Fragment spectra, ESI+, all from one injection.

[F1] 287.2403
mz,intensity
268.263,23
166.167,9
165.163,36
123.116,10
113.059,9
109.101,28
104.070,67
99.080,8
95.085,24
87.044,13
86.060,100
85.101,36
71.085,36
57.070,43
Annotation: Fragments with one fitting formula: 99.080 C6H11O+, 87.044 C4H7O2+, 86.060 C4H8NO+, 85.101 C6H13+, 71.085 C5H11+, 57.070 C4H9+. Observed at 5.8 min.

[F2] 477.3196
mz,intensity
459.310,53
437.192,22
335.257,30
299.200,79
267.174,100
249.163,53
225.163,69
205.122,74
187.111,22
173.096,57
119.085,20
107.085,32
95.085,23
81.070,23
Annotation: Ion C28H45O6+, likely [M+H]+ of C28H44O6; structure open. Observed at 5.8 min.
Assigned peaks: 81.070 C6H9+; 95.085 C7H11+; 107.085 C8H11+; 119.085 C9H11+; 173.096 C12H13O+; 187.111 C13H15O+; 205.122 C13H17O2+; 225.163 C17H21+; 249.163 C19H21+; 299.200 C20H27O2+; 335.257 C21H35O3+; 459.310 C28H43O5+ (loss of H2O)

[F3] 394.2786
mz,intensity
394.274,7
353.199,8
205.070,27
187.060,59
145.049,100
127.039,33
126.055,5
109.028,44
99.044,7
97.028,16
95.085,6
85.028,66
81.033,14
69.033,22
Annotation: Ion formula probably C19H40NO7+. Observed at 5.8 min.
Possible structures for C19H36O7 [M+NH4]+ (probability): 0.21 CCCCCCCCCCCC(=O)OCC1OC(OC)C(O)C(O)C1O; 0.05 CCCCCCCCCCCC(=O)OC1C(OC)OC(CO)C(O)C1O; 0.04 CCCCCCCCCCC(=O)OCC1OC(OCC)C(O)C(O)C1O; 0.70 other
Assigned peaks: 69.033 C4H5O+; 81.033 C5H5O+; 85.028 C4H5O2+; 95.085 C7H11+; 97.028 C5H5O2+; 99.044 C5H7O2+; 109.028 C6H5O2+; 127.039 C6H7O3+; 145.049 C6H9O4+; 187.060 C8H11O5+; 205.070 C8H13O6+

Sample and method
Organism: Alternaria
Instrument: Q Exactive
Time: 3 weeks
Method: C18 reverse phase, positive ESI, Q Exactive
Material: fungal culture extract
Extract: ethyl acetate
Data set: Chemical and Genetic Fungal Diversity
Keywords: LCMS, ALTERNARIA
